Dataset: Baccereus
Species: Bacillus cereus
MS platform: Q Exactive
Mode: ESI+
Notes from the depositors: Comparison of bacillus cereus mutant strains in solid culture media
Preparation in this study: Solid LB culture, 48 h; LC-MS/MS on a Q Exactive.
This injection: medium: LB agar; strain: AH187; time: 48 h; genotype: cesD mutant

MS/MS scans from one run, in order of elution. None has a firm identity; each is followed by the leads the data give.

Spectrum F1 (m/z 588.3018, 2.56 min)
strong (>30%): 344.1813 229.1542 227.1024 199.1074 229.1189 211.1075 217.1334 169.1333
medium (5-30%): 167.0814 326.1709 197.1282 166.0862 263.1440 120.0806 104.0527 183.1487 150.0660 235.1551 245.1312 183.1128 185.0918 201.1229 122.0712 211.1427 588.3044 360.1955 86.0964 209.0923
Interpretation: Ion C29H42N5O8+, likely [M+H]+ of C29H41N5O8; structure open.
Candidates for C29H41N5O8 [M+H]+, with the chance of each: CC(C)C(NC(=O)C(CCC(=O)O)NC(=O)C1CCCN1C(=O)C(Cc1ccccc1)NC(=O)C1CCCN1)C(=O)O (in silico): 22%; not listed: 78%
Peaks: 588.3044 C29H42N5O8+ (precursor); 360.1955 C24H26NO2+; 344.1813 C15H26N3O6+; 326.1709 C15H24N3O5+; 263.1440 C19H19O+; 245.1312 C19H17+; 229.1542 C11H21N2O3+; 229.1189 C10H17N2O4+; 227.1024 C10H15N2O4+; 217.1334 C13H17N2O+; 211.1075 C10H15N2O3+; 209.0923 C10H13N2O3+; 201.1229 C9H17N2O3+; 199.1074 C9H15N2O3+; 197.1282 C10H17N2O2+; 185.0918 C8H13N2O3+; 183.1487 C10H19N2O+; 183.1128 C9H15N2O2+; 169.1333 C9H17N2O+; 167.0814 C8H11N2O2+; 166.0862 C9H12NO2+; 150.0660 C7H8N3O+; 122.0712 C6H8N3+; 120.0806 C8H10N+; 86.0964 C5H12N+

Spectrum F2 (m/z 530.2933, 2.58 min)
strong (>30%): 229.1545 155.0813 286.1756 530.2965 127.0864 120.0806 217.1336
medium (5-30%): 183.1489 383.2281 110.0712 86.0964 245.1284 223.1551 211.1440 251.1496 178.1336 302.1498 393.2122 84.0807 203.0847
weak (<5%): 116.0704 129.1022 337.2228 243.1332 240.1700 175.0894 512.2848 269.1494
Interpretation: Ion C27H40N5O6+, likely [M+H]+ of C27H39N5O6; structure open. Likely class: Polypeptides. This scan alone may not settle the call.
Candidates for C27H39N5O6 [M+H]+, with the chance of each: CCC(C)C(NC(=O)C1CCCN1C(=O)CNC(=O)C1CCCN1C(=O)C(N)Cc1ccccc1)C(=O)O: 29%; CC(C)CC(NC(=O)C1CCCN1C(=O)CNC(=O)C1CCCN1C(=O)C(N)Cc1ccccc1)C(=O)O (in silico): 6%; not listed: 65%
Peaks: 530.2965 C27H40N5O6+ (precursor); 393.2122 C19H29N4O5+; 383.2281 C18H31N4O5+; 302.1498 C16H20N3O3+; 286.1756 C13H24N3O4+; 245.1284 C14H17N2O2+; 229.1545 C11H21N2O3+; 217.1336 C13H17N2O+; 211.1440 C11H19N2O2+; 203.0847 C16H11+; 183.1489 C10H19N2O+; 178.1336 C10H16N3+; 155.0813 C7H11N2O2+; 127.0864 C6H11N2O+; 120.0806 C8H10N+; 116.0704 C5H10NO2+; 110.0712 C5H8N3+; 86.0964 C5H12N+; 84.0807 C5H10N+

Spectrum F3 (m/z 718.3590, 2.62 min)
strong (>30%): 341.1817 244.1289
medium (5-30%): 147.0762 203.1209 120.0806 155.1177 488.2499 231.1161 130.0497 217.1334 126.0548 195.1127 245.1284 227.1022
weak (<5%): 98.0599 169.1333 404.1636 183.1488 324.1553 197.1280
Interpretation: Tentatively CSCCC(NC(=O)C(N)C(C)C)C(=O)NC(Cc1ccccc1)C(=O)N1CCCC1C(=O)N1CCCC1C(=O)NC(CCC(N)=O)C(=O)O or a related isomer (C34H51N7O8S, [M+H]+). Likely class: Polypeptides.
Candidates for C34H51N7O8S [M+H]+, with the chance of each: CSCCC(NC(=O)C(N)C(C)C)C(=O)NC(Cc1ccccc1)C(=O)N1CCCC1C(=O)N1CCCC1C(=O)NC(CCC(N)=O)C(=O)O: 56%; not listed: 44%
Peaks: 341.1817 C15H25N4O5+; 245.1284 C14H17N2O2+; 227.1022 C10H15N2O4+; 217.1334 C13H17N2O+; 203.1209 C9H19N2OS+; 195.1127 C10H15N2O2+; 169.1333 C9H17N2O+; 155.1177 C8H15N2O+; 147.0762 C5H11N2O3+; 130.0497 C5H8NO3+; 126.0548 C6H8NO2+; 120.0806 C8H10N+; 98.0599 C5H8NO+

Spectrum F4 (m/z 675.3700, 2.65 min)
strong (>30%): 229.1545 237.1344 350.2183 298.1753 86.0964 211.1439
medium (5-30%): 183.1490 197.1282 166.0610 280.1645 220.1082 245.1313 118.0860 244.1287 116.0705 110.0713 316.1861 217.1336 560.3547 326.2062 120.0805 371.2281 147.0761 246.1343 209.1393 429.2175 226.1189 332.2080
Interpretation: Tentative composition C30H55N6O9S+.
Peaks: 326.2062 C16H28N3O4+; 316.1861 C14H26N3O5+; 298.1753 C14H24N3O4+; 280.1645 C14H22N3O3+; 244.1287 C10H18N3O4+; 229.1545 C11H21N2O3+; 226.1189 C10H16N3O3+; 220.1082 C11H14N3O2+; 217.1336 C13H17N2O+; 211.1439 C11H19N2O2+; 197.1282 C10H17N2O2+; 183.1490 C10H19N2O+; 166.0610 C7H8N3O2+; 147.0761 C5H11N2O3+; 120.0805 C8H10N+; 118.0860 C5H12NO2+; 116.0705 C5H10NO2+; 110.0713 C5H8N3+; 86.0964 C5H12N+

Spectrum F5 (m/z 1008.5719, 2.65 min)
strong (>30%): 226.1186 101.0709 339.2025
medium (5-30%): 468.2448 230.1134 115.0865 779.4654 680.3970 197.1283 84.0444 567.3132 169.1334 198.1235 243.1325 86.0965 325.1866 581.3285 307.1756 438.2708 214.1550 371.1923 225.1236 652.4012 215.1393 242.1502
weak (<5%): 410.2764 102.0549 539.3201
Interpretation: Tentatively CCC(C)C(NC(=O)C(CCC(=O)O)NC(=O)C(CC(C)C)NC(=O)C(CCC(N)=O)NC(=O)C1CCCN1C(=O)C(N)C(C)C)C(=O)NC(C(=O)N1CCCC1C(=O)NC(CC(N)=O)C(=O)O)C(C)C or a related isomer (C46H77N11O14, [M+H]+).
Candidates for C46H77N11O14 [M+H]+, with the chance of each: CCC(C)C(NC(=O)C(CCC(=O)O)NC(=O)C(CC(C)C)NC(=O)C(CCC(N)=O)NC(=O)C1CCCN1C(=O)C(N)C(C)C)C(=O)NC(C(=O)N1CCCC1C(=O)NC(CC(N)=O)C(=O)O)C(C)C: 24%; not listed: 76%
Peaks: 242.1502 C11H20N3O3+; 226.1186 C10H16N3O3+; 225.1236 C11H17N2O3+; 215.1393 C10H19N2O3+; 214.1550 C10H20N3O2+; 198.1235 C9H16N3O2+; 197.1283 C10H17N2O2+; 169.1334 C9H17N2O+; 115.0865 C5H11N2O+; 102.0549 C4H8NO2+; 101.0709 C4H9N2O+; 86.0965 C5H12N+; 84.0444 C4H6NO+

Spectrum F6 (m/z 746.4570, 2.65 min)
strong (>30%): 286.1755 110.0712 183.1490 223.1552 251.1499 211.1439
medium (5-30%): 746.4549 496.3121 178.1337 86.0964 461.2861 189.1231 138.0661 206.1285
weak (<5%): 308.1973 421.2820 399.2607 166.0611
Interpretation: Tentative composition C36H60N9O8+.
Peaks: 746.4549 C36H60N9O8+ (precursor); 223.1552 C11H19N4O+; 211.1439 C11H19N2O2+; 206.1285 C11H16N3O+; 189.1231 C8H17N2O3+; 183.1490 C10H19N2O+; 178.1337 C10H16N3+; 138.0661 C6H8N3O+; 110.0712 C5H8N3+; 86.0964 C5H12N+

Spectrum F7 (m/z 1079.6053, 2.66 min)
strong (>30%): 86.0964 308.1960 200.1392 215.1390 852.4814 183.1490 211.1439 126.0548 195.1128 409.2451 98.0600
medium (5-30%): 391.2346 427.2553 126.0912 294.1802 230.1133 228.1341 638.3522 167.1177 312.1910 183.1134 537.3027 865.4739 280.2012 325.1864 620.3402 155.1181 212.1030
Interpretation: Tentatively CCC(C)C(NC(=O)C(N)CC(N)=O)C(=O)N1CCCC1C(=O)N1CCCC1C(=O)NC(CC(C)C)C(=O)NC(C(=O)NC(CCC(N)=O)C(=O)NC(C(=O)N1CCCC1C(=O)NC(C(=O)O)C(C)C)C(C)O)C(C)O or a related isomer (C49H82N12O15, [M+H]+).
Candidates for C49H82N12O15 [M+H]+, with the chance of each: CCC(C)C(NC(=O)C(N)CC(N)=O)C(=O)N1CCCC1C(=O)N1CCCC1C(=O)NC(CC(C)C)C(=O)NC(C(=O)NC(CCC(N)=O)C(=O)NC(C(=O)N1CCCC1C(=O)NC(C(=O)O)C(C)C)C(C)O)C(C)O: 29%; not listed: 71%
Peaks: 308.1960 C16H26N3O3+; 294.1802 C15H24N3O3+; 280.2012 C15H26N3O2+; 228.1341 C10H18N3O3+; 215.1390 C10H19N2O3+; 212.1030 C9H14N3O3+; 211.1439 C11H19N2O2+; 200.1392 C9H18N3O2+; 195.1128 C10H15N2O2+; 183.1490 C10H19N2O+; 183.1134 C9H15N2O2+; 167.1177 C9H15N2O+; 155.1181 C8H15N2O+; 126.0912 C7H12NO+; 126.0548 C6H8NO2+; 98.0600 C5H8NO+; 86.0964 C5H12N+

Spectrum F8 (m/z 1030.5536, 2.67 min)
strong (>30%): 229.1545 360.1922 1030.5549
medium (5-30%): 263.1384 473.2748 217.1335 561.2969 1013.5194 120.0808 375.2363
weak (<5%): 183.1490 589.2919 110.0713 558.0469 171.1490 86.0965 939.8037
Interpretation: Tentatively CCC(C)C(NC(=O)C(CCC(=O)O)NC(=O)C(CC(C)C)NC(=O)C(CCC(N)=O)NC(=O)C1CCCN1C(=O)C(N)C(C)C)C(=O)NC(C(=O)N1CCCC1C(=O)NC(CC(N)=O)C(=O)O)C(C)C or a related isomer (C46H77N11O14, [M+Na]+). Another ion of the same compound would help confirm this.
Peaks: 1030.5549 C46H77N11NaO14+ (precursor); 263.1384 C14H19N2O3+; 229.1545 C11H21N2O3+; 217.1335 C13H17N2O+; 183.1490 C10H19N2O+; 120.0808 C8H10N+

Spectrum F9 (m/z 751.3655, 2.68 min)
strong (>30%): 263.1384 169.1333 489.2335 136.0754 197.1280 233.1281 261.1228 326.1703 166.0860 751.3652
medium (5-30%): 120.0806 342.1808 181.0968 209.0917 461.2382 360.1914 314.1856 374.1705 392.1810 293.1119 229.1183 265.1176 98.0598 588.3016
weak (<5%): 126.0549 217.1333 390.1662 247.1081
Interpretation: Likely CC(C)C(NC(=O)C1CCCN1C(=O)C(N)Cc1ccc(O)cc1)C(=O)NC(CCC(=O)O)C(=O)N1CCCC1C(=O)NC(Cc1ccccc1)C(=O)O or a close isomer (C38H50N6O10, [M+H]+). Likely class: Carboxylic acids and derivatives.
Candidates for C38H50N6O10 [M+H]+, with the chance of each: CC(C)C(NC(=O)C1CCCN1C(=O)C(N)Cc1ccc(O)cc1)C(=O)NC(CCC(=O)O)C(=O)N1CCCC1C(=O)NC(Cc1ccccc1)C(=O)O: 79%; not listed: 21%
Peaks: 751.3652 C38H51N6O10+ (precursor); 588.3016 C29H42N5O8+; 489.2335 C24H33N4O7+; 392.1810 C19H26N3O6+; 374.1705 C19H24N3O5+; 360.1914 C19H26N3O4+; 342.1808 C19H24N3O3+; 326.1703 C15H24N3O5+; 314.1856 C18H24N3O2+; 293.1119 C14H17N2O5+; 265.1176 C13H17N2O4+; 263.1384 C14H19N2O3+; 261.1228 C14H17N2O3+; 233.1281 C13H17N2O2+; 209.0917 C10H13N2O3+; 197.1280 C10H17N2O2+; 181.0968 C9H13N2O2+; 169.1333 C9H17N2O+; 166.0860 C9H12NO2+; 136.0754 C8H10NO+; 120.0806 C8H10N+; 98.0598 C5H8NO+

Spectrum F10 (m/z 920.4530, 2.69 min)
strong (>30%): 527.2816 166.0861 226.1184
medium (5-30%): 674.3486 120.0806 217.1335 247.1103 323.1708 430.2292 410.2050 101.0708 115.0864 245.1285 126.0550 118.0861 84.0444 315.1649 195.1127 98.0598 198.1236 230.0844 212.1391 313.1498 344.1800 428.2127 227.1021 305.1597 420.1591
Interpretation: Tentative composition C45H62N9O12+. Another ion of the same compound would help confirm this.
Peaks: 245.1285 C14H17N2O2+; 227.1021 C10H15N2O4+; 226.1184 C10H16N3O3+; 217.1335 C13H17N2O+; 212.1391 C10H18N3O2+; 198.1236 C9H16N3O2+; 195.1127 C10H15N2O2+; 166.0861 C9H12NO2+; 126.0550 C6H8NO2+; 120.0806 C8H10N+; 118.0861 C5H12NO2+; 115.0864 C5H11N2O+; 101.0708 C4H9N2O+; 98.0598 C5H8NO+; 84.0444 C4H6NO+

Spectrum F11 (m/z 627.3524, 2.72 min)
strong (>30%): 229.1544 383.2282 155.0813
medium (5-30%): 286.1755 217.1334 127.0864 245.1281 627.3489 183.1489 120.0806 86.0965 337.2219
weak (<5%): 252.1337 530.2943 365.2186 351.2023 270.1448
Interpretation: Likely Isoleucine, L-prolyl-phenylalanyl-prolylglycyl-prolyl-, CCC(C)C(NC(=O)C1CCCN1C(=O)CNC(=O)C1CCCN1C(=O)C(Cc1ccccc1)NC(=O)C1CCCN1)C(=O)O or a close isomer (C32H46N6O7, [M+H]+). Likely class: Polypeptides.
Candidates for C32H46N6O7 [M+H]+, with the chance of each: Isoleucine, L-prolyl-phenylalanyl-prolylglycyl-prolyl-, CCC(C)C(NC(=O)C1CCCN1C(=O)CNC(=O)C1CCCN1C(=O)C(Cc1ccccc1)NC(=O)C1CCCN1)C(=O)O: 72%; CC(C)CC(NC(=O)C1CCCN1C(=O)CNC(=O)C1CCCN1C(=O)C(Cc1ccccc1)NC(=O)C1CCCN1)C(=O)O (in silico): 3%; not listed: 25%
Peaks: 627.3489 C32H47N6O7+ (precursor); 383.2282 C18H31N4O5+; 286.1755 C13H24N3O4+; 252.1337 C12H18N3O3+; 245.1281 C14H17N2O2+; 229.1544 C11H21N2O3+; 217.1334 C13H17N2O+; 183.1489 C10H19N2O+; 155.0813 C7H11N2O2+; 127.0864 C6H11N2O+; 120.0806 C8H10N+; 86.0965 C5H12N+

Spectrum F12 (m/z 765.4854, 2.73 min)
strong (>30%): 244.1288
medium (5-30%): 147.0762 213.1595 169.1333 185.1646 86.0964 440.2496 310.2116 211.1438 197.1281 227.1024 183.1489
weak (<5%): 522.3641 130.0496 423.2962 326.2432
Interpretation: Ion C37H65N8O9+, likely [M+H]+ of C37H64N8O9; structure open.
Peaks: 440.2496 C20H34N5O6+; 310.2116 C16H28N3O3+; 213.1595 C11H21N2O2+; 211.1438 C11H19N2O2+; 197.1281 C10H17N2O2+; 185.1646 C10H21N2O+; 183.1489 C10H19N2O+; 169.1333 C9H17N2O+; 147.0762 C5H11N2O3+; 130.0496 C5H8NO3+; 86.0964 C5H12N+

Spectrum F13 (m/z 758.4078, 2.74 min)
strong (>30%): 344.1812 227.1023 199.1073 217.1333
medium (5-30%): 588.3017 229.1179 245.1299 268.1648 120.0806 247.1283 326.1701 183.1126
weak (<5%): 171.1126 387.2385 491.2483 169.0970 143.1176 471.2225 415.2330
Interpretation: Ion C37H56N7O10+, likely [M+H]+ of C37H55N7O10; structure open. Likely class: Carboxylic acids and derivatives.
Candidates for C37H55N7O10 [M+H]+, with the chance of each: CC(NC(=O)C(N)C(C)C)C(=O)N1CCCC1C(=O)NC(Cc1ccccc1)C(=O)N1CCCC1C(=O)NC(CCC(=O)O)C(=O)NC(C(=O)O)C(C)C (in silico): 22%; not listed: 78%
Peaks: 588.3017 C29H42N5O8+; 268.1648 C13H22N3O3+; 247.1283 C10H19N2O5+; 229.1179 C10H17N2O4+; 217.1333 C13H17N2O+; 199.1073 C9H15N2O3+; 183.1126 C9H15N2O2+; 171.1126 C8H15N2O2+; 120.0806 C8H10N+

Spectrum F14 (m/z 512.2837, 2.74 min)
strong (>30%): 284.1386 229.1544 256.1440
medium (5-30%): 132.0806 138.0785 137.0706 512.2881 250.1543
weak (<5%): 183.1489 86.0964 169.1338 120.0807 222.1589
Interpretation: Tentative composition C27H38N5O5+.
Peaks: 512.2881 C27H38N5O5+ (precursor); 284.1386 C16H18N3O2+; 256.1440 C15H18N3O+; 250.1543 C13H20N3O2+; 229.1544 C11H21N2O3+; 183.1489 C10H19N2O+; 137.0706 C7H9N2O+; 132.0806 C9H10N+

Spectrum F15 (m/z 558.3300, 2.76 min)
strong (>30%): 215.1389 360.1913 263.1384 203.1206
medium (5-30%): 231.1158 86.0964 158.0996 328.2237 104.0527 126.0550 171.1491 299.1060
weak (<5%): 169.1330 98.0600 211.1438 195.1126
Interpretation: Tentative composition C29H44N5O6+. Another ion of the same compound would help confirm this.
Peaks: 360.1913 C19H26N3O4+; 328.2237 C16H30N3O4+; 299.1060 C21H15O2+; 263.1384 C14H19N2O3+; 231.1158 C18H15+; 215.1389 C10H19N2O3+; 211.1438 C11H19N2O2+; 171.1491 C9H19N2O+; 169.1330 C9H17N2O+; 126.0550 C6H8NO2+; 98.0600 C5H8NO+; 86.0964 C5H12N+
